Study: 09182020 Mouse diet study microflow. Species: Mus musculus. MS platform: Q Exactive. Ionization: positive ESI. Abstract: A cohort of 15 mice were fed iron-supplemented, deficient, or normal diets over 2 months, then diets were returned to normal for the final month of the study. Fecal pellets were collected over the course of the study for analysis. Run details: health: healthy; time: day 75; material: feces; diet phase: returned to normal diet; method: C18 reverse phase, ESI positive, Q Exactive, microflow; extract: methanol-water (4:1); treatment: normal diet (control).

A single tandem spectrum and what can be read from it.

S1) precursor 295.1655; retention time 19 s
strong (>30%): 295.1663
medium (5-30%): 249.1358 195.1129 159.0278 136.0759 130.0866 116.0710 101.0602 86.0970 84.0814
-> Tentatively H-Tyr-Leu-OH, CC(C)CC(NC(=O)C(N)Cc1ccc(O)cc1)C(=O)O or a related isomer (C15H22N2O4, [M+H]+). Class: Carboxylic acids and derivatives. A better scan would help confirm this.
Peaks:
84.0814 = C5H10N+
86.0970 = C5H12N+
101.0602 = C5H9O2+
116.0710 = C5H10NO2+
130.0866 = C6H12NO2+
136.0759 = C8H10NO+
195.1129 = C10H15N2O2+
249.1358 = C14H19NO3+•
295.1663 = precursor
